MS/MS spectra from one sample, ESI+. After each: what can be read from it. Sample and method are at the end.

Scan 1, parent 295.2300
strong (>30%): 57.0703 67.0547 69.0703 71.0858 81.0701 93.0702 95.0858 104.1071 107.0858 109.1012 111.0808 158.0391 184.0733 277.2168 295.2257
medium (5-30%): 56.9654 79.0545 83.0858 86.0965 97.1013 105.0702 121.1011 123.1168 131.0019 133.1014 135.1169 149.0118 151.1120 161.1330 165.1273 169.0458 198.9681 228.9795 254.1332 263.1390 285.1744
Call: Fragments with one fitting formula: 95.0858 C7H11+, 93.0702 C7H9+, 86.0965 C5H12N+, 83.0858 C6H11+, 81.0701 C6H9+, 79.0545 C6H7+, 71.0858 C5H11+, 69.0703 C5H9+, 67.0547 C5H7+, 57.0703 C4H9+. It comes off at 5.6 min.

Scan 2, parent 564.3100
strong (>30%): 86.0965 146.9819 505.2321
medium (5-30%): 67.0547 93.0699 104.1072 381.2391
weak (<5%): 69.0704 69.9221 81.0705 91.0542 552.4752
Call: Fragments with one fitting formula: 104.1072 C5H14NO+, 93.0699 C7H9+, 86.0965 C5H12N+, 67.0547 C5H7+. Possible markers: 86.0965 (leucine or isoleucine immonium). It comes off at 5.7 min.

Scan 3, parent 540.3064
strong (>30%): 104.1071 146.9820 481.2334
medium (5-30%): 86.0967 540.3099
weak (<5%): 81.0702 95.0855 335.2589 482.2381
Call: C26H48NNaO7P+; most likely C26H48NO7P as [M+Na]+. No structure assigned. Class: Glycerophospholipids. (p = 0.98). It comes off at 5.7 min.
Annotated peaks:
86.0967 C5H12N+
104.1071 C5H14NO+
146.9820 C2H5NaO4P+
481.2334 C23H39NaO7P+ (loss of C3H9N)
540.3099 precursor

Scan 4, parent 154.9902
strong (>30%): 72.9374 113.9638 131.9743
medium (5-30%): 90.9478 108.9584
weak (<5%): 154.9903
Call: Likely inorganic or metal-containing ion. (p = 0.80). It comes off at 5.7 min.

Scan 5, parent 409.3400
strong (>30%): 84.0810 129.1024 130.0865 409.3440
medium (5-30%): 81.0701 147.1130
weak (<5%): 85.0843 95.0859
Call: Tentatively the lipid FA 18:2 amide of lysine (C24H44N2O3, [M+H]+). (p = 0.50). It comes off at 5.7 min.
Annotated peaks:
81.0701 C6H9+
84.0810 C5H10N+
129.1024 C6H13N2O+
130.0865 C6H12NO2+
147.1130 C6H15N2O2+
409.3440 precursor

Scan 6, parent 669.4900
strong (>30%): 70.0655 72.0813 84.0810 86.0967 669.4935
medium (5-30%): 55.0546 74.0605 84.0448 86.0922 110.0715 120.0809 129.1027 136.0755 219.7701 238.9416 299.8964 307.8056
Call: Fragments with one fitting formula: 129.1027 C6H13N2O+, 120.0809 C8H10N+, 110.0715 C5H8N3+, 86.0967 C5H12N+, 84.0810 C5H10N+, 84.0448 C4H6NO+, 74.0605 C3H8NO+, 72.0813 C4H10N+, 70.0655 C4H8N+, 55.0546 C4H7+. Possible markers: 120.0809 (phenylalanine immonium), 110.0715 (histidine immonium), 86.0967 (leucine or isoleucine immonium). It comes off at 5.7 min.

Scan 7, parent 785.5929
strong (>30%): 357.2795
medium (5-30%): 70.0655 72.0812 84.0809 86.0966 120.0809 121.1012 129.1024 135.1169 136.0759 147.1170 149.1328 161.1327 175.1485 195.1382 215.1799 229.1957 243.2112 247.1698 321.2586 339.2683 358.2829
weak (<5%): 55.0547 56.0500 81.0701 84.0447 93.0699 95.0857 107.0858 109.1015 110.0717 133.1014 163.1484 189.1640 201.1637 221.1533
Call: Fragments with one fitting formula: 161.1327 C12H17+, 149.1328 C11H17+, 147.1170 C11H15+, 136.0759 C8H10NO+, 135.1169 C10H15+, 129.1024 C6H13N2O+, 121.1012 C9H13+, 120.0809 C8H10N+, 86.0966 C5H12N+, 84.0809 C5H10N+, 72.0812 C4H10N+, 70.0655 C4H8N+. Possible markers: 86.0966 (leucine or isoleucine immonium). It comes off at 5.7 min.

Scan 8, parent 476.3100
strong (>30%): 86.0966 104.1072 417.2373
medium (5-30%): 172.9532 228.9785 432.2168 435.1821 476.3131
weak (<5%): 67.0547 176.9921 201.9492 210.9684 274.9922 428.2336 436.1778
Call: Tentatively the lipid LPC O-14:0 (C22H48NO6P, [M+Na]+). This scan alone may not settle the call. (p = 0.60). It comes off at 5.7 min.
Annotated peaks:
86.0966 C5H12N+
104.1072 C5H14NO+
417.2373 C19H39NaO6P+ (loss of C3H9N)
476.3131 precursor

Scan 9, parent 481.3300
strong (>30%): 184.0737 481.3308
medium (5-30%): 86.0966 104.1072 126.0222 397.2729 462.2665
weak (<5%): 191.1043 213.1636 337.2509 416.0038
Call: Fragments with one fitting formula: 104.1072 C5H14NO+, 86.0966 C5H12N+. Possible markers: 104.1072 (choline). It comes off at 5.7 min.

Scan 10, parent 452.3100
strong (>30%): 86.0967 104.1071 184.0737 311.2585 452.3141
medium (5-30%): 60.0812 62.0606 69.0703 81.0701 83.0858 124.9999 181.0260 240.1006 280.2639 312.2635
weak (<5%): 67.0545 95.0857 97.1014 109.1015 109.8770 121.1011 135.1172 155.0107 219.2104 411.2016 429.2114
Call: Fragments with one fitting formula: 104.1071 C5H14NO+, 86.0967 C5H12N+, 83.0858 C6H11+, 81.0701 C6H9+, 69.0703 C5H9+, 62.0606 C2H8NO+, 60.0812 C3H10N+. Possible markers: 104.1071 (choline). It comes off at 5.8 min.

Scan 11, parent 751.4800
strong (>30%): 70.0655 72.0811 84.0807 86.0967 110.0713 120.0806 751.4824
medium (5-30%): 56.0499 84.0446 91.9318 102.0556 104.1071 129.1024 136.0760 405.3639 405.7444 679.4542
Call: Fragments with one fitting formula: 136.0760 C8H10NO+, 129.1024 C6H13N2O+, 120.0806 C8H10N+, 110.0713 C5H8N3+, 104.1071 C5H14NO+, 102.0556 C4H8NO2+, 86.0967 C5H12N+, 84.0807 C5H10N+, 84.0446 C4H6NO+, 72.0811 C4H10N+, 70.0655 C4H8N+, 56.0499 C3H6N+. Possible markers: 136.0760 (tyrosine immonium), 120.0806 (phenylalanine immonium), 110.0713 (histidine immonium). It comes off at 5.8 min.

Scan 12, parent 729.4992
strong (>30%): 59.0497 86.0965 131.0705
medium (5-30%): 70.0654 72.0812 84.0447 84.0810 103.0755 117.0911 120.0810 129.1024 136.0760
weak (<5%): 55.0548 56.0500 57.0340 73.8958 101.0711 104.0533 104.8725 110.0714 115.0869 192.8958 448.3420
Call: Fragments with one fitting formula: 136.0760 C8H10NO+, 131.0705 C6H11O3+, 129.1024 C6H13N2O+, 120.0810 C8H10N+, 117.0911 C6H13O2+, 103.0755 C5H11O2+, 86.0965 C5H12N+, 84.0810 C5H10N+, 84.0447 C4H6NO+, 72.0812 C4H10N+, 70.0654 C4H8N+, 59.0497 C3H7O+. Possible markers: 120.0810 (phenylalanine immonium), 86.0965 (leucine or isoleucine immonium), 70.0654 (proline immonium). It comes off at 5.9 min.

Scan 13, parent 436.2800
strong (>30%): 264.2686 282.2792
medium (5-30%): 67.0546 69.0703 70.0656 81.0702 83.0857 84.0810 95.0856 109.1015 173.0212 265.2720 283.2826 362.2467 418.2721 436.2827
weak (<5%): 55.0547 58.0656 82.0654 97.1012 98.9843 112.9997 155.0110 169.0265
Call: Probably LPE O-16:2, C21H42NO6P, as [M+H]+. (p = 0.75). It comes off at 5.9 min.
Annotated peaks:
55.0547 C4H7+
58.0656 C3H8N+
67.0546 C5H7+
69.0703 C5H9+
70.0656 C4H8N+
81.0702 C6H9+
83.0857 C6H11+
84.0810 C5H10N+
95.0856 C7H11+
98.9843 H4O4P+
109.1015 C8H13+
155.0110 C3H8O5P+
173.0212 C3H10O6P+
264.2686 C18H34N+ (loss of C3H9O6P)
282.2792 C18H36NO+ (loss of C3H7O5P)
362.2467 C18H37NO4P+ (loss of C3H6O2)
418.2721 C21H41NO5P+ (loss of H2O)
436.2827 precursor

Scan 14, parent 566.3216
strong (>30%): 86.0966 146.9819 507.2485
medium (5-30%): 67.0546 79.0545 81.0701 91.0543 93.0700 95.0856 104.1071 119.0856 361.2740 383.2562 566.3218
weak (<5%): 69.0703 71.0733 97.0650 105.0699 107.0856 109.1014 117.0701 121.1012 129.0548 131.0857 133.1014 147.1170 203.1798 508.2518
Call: C28H50NNaO7P+; most likely C28H50NO7P as [M+Na]+. No structure assigned. Class: Glycerophospholipids. (p = 0.98). It comes off at 5.9 min.
Annotated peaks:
67.0546 C5H7+
79.0545 C6H7+
81.0701 C6H9+
86.0966 C5H12N+
91.0543 C7H7+
93.0700 C7H9+
95.0856 C7H11+
104.1071 C5H14NO+
105.0699 C8H9+
119.0856 C9H11+
146.9819 C2H5NaO4P+
361.2740 C23H37O3+
507.2485 C25H41NaO7P+ (loss of C3H9N)
566.3218 precursor

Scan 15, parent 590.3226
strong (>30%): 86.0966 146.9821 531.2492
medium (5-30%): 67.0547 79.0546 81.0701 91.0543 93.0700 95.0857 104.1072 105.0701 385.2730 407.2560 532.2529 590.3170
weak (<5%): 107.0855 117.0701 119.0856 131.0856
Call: Tentatively the lipid LPC 22:6 (C30H50NO7P, [M+Na]+). (p = 0.60). It comes off at 5.9 min.
Annotated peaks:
67.0547 C5H7+
79.0546 C6H7+
81.0701 C6H9+
86.0966 C5H12N+
91.0543 C7H7+
93.0700 C7H9+
95.0857 C7H11+
104.1072 C5H14NO+
105.0701 C8H9+
119.0856 C9H11+
146.9821 C2H5NaO4P+
531.2492 C27H41NaO7P+ (loss of C3H9N)
590.3170 precursor

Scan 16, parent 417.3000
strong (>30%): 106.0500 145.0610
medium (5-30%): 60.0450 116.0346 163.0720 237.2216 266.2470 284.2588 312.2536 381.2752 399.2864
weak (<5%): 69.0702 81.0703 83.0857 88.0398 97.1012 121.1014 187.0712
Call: Fragments with one fitting formula: 145.0610 C5H9N2O3+, 116.0346 C4H6NO3+, 106.0500 C3H8NO3+, 60.0450 C2H6NO+. It comes off at 6.0 min.

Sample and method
Source: Mus musculus
Mass spectrometer: Q Exactive
Study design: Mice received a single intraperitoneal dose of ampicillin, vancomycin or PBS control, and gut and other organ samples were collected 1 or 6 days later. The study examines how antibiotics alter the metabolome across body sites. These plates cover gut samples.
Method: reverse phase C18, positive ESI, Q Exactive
Extract: methanol-water (1:1)
Data set: ABX 3D Mouse Plates 1-16
MassIVE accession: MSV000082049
